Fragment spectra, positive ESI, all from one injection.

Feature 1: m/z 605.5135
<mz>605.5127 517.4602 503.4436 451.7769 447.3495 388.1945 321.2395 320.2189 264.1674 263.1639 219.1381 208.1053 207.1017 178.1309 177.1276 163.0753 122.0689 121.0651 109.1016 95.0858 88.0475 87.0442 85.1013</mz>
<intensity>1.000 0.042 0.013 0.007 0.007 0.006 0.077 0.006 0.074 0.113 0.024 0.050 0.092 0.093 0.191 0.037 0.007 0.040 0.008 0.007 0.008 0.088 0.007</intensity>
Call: Fragments with one fitting formula: 121.0651 C8H9O+, 87.0442 C4H7O2+. No formula scored well. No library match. Retention time: 458 s.

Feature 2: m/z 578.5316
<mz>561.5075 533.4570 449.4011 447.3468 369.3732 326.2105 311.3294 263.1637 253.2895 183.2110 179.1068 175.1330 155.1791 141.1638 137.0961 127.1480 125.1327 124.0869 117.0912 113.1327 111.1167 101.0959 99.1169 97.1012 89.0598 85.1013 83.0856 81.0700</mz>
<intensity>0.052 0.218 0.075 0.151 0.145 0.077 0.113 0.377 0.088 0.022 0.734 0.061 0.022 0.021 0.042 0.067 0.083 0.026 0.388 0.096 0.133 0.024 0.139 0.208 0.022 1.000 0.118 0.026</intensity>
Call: Likely formula C33H68O6 ([M+NH4]+, ion C33H72NO6+). This scan alone may not settle the call. Retention time: 460 s.
Chance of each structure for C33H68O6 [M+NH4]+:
- CCCCCCCCCCCCCCCCCCOCC(C)OCC(C)OCC(C)OCC(C)OCC(C)O 0.16
- CCCCCCCCCCCCCCCCCCOC(C)COC(C)COC(C)COC(C)COC(C)CO 0.09
- CC(C)CCCCCCCCCCCCCCCOCC(C)OCC(C)OCC(C)OCC(C)OCC(C)O (in silico) 0.03
- something else 0.72
Fragment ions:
- 561.5075 C33H69O6+
- 311.3294 C21H43O+
- 253.2895 C18H37+
- 179.1068 C11H15O2+
- 175.1330 C9H19O3+
- 137.0961 C9H13O+
- 127.1480 C9H19+
- 125.1327 C9H17+
- 117.0912 C6H13O2+
- 113.1327 C8H17+
- 111.1167 C8H15+
- 99.1169 C7H15+
- 97.1012 C7H13+
- 85.1013 C6H13+
- 83.0856 C6H11+

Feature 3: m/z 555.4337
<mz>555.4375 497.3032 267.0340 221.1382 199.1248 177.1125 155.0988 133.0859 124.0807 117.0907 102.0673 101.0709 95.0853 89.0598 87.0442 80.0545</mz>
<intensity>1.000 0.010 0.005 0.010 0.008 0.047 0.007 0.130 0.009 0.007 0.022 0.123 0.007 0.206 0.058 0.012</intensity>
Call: Fragments with one fitting formula: 101.0709 C4H9N2O+, 89.0598 C4H9O2+, 87.0442 C4H7O2+. Commonly read as 89.0598 (polyethylene glycol unit), though other structures fit. No formula scored well. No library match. Retention time: 461 s.

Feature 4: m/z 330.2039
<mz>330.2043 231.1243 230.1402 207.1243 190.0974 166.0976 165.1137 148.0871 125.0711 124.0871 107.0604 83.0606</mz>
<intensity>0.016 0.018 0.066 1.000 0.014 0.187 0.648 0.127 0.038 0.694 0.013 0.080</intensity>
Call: Best ion formula, uncertain: C16H24N7O+. Another ion of the same compound would help confirm this. Retention time: 463 s.
Fragment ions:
- 330.2043 C16H24N7O+ (precursor)
- 230.1402 C12H16N5+
- 207.1243 C10H15N4O+
- 166.0976 C8H12N3O+
- 165.1137 C8H13N4+
- 148.0871 C8H10N3+
- 124.0871 C6H10N3+
- 83.0606 C4H7N2+

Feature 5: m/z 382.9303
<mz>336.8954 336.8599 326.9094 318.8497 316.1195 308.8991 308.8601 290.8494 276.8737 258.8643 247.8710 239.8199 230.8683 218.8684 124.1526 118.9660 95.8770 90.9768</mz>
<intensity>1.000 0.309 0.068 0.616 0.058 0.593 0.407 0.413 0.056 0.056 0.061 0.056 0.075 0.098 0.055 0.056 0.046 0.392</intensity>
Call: Reads as inorganic or metal-containing ion. Retention time: 466 s.

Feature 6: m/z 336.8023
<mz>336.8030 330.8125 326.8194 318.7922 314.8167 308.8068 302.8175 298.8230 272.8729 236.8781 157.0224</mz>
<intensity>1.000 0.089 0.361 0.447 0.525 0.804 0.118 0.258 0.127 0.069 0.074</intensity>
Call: Reads as inorganic or metal-containing ion. Retention time: 475 s.

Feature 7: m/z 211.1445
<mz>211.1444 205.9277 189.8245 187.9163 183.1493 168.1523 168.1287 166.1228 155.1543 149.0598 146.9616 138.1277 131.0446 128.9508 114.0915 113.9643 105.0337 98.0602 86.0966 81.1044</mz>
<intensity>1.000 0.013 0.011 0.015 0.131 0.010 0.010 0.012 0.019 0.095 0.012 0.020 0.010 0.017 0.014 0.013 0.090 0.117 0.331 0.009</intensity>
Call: [M+H]+ of C11H18N2O2; probably Cyclo(proline-leucine), CC(C)CC1NC(=O)C2CCCN2C1=O or a near isomer. Class: Carboxylic acids and derivatives. Retention time: 485 s.
Chance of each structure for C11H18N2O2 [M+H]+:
- Cyclo(proline-leucine), CC(C)CC1NC(=O)C2CCCN2C1=O 0.38
- something else 0.62
Fragment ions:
- 211.1444 C11H19N2O2+ (precursor)
- 183.1493 C10H19N2O+
- 155.1543 C9H19N2+
- 138.1277 C9H16N+
- 114.0915 C6H12NO+
- 105.0337 C7H5O+
- 98.0602 C5H8NO+
- 86.0966 C5H12N+

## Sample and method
Organism: Amycolatopsis
Acquired on: Q-Exactive
Preparation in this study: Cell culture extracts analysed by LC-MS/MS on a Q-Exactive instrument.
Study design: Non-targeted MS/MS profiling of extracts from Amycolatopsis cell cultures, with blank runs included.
Method: Q-Exactive LC-MS/MS
Material: cell culture extract
Study: Amycolatopsis Extracts
Repository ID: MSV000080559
